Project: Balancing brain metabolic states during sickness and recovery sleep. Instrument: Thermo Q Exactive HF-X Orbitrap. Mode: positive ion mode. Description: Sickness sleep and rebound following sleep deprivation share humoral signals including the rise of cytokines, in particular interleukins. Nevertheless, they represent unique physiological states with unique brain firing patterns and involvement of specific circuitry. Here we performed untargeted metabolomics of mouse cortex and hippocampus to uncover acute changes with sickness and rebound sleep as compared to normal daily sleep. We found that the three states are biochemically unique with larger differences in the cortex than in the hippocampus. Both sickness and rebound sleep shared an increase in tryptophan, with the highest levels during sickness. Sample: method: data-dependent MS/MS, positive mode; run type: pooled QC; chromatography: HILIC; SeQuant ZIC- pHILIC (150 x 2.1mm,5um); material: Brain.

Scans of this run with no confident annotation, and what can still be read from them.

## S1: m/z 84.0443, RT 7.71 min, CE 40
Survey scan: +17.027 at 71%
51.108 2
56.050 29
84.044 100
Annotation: Ion C4H6NO+, likely [M+H]+ of C4H5NO; structure open. This scan alone may not settle the call. Confidence 0.81.
Peak formulas, by exact mass: 84.044 = C4H6NO+ (precursor) | 56.050 = C3H6N+ (loss of CO)
Ranked candidates for C4H5NO [M+H]+: 3-methylideneazetidin-2-one, C=C1CNC1=O: 7% | allyl isocyanate, C=CCN=C=O: 4% | 3-ethenylaziridin-2-one, C=CC1NC1=O: 3% | not listed: 86%

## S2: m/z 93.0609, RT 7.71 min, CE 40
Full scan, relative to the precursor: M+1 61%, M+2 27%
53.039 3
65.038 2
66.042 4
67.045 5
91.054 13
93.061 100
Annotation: No confident match or formula.

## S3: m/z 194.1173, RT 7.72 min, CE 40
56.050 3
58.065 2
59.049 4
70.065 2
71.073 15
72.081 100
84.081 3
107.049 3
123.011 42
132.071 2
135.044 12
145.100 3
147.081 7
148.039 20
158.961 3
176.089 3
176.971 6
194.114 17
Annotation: By mass alone: 72.081 C4H10N+. The spectrum may be mixed.

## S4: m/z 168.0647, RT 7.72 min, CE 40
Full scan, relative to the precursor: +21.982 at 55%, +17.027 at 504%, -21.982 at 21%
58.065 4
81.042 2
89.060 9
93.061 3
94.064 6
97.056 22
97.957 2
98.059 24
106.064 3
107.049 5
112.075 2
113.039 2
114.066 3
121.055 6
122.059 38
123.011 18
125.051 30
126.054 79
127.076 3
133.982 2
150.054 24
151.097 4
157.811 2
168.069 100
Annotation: Losses from the precursor: H2O to 150.054, C2H2O to 126.054, CH2O2 to 122.059. By mass alone: 150.054 C8H8NO2+, 107.049 C7H7O+, 89.060 C4H9O2+.

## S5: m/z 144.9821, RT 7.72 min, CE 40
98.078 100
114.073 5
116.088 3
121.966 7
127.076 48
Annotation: Reads as inorganic or metal-containing ion. This scan alone may not settle the call. Confidence 0.75. The spectrum may be mixed.

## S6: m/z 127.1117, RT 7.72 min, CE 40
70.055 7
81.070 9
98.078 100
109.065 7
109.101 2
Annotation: Tentative composition C8H15O+. Much of the strong signal is not assigned to this ion. The spectrum may be mixed.

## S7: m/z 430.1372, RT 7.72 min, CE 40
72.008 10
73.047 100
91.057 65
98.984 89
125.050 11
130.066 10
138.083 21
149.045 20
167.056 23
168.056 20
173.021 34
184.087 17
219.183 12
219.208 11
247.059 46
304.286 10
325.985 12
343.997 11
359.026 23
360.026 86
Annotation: By mass alone: 167.056 C6H7N4O2+, 149.045 C6H5N4O+, 72.008 C2H2NO2+.

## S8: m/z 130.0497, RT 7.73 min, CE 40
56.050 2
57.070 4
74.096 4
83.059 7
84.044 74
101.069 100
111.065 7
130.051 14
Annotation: Ion C5H8NO3+, likely [M+H]+ of C5H7NO3; structure open. The spectrum may be mixed.

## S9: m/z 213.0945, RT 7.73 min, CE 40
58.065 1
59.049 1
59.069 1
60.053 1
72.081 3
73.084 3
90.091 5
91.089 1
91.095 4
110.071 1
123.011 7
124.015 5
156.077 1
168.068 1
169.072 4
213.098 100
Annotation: By mass alone: 90.091 C4H12NO+, 59.049 C3H7O+, 58.065 C3H8N+. The spectrum may be mixed.

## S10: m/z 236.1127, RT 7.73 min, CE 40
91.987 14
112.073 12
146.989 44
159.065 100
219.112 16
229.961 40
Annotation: Tentatively triacetin, CC(=O)OCC(COC(C)=O)OC(C)=O (C9H14O6, [M+NH4]+).

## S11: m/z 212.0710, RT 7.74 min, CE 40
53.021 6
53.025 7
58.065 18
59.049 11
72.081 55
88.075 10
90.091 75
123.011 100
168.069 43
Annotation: By mass alone: 90.091 C4H12NO+, 88.075 C4H10NO+, 72.081 C4H10N+, 59.049 C3H7O+, 58.065 C3H8N+. The spectrum may be mixed.

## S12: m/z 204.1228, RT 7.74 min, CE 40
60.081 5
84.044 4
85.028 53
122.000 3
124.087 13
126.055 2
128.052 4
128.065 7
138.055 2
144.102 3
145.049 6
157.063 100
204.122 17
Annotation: Composition C9H18NO4+; not identified further.

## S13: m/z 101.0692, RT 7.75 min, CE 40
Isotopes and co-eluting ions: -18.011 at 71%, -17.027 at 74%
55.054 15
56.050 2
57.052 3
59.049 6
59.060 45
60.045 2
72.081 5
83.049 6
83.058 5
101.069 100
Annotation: Losses from the precursor: H2O to 83.058. By mass alone: 59.060 C2H7N2+, 59.049 C3H7O+, 55.054 C4H7+.

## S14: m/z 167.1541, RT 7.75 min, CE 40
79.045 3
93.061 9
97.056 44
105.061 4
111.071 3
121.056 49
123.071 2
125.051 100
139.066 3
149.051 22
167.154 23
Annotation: Composition C10H19N2+; not identified further. This scan alone may not settle the call. Much of the strong signal is not assigned to this ion. The spectrum may be mixed.

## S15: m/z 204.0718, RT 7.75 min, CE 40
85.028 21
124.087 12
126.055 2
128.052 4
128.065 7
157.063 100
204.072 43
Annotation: Unassigned.

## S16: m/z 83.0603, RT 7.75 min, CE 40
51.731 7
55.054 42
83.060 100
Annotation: Composition C4H7N2+; not identified further. This scan alone may not settle the call.
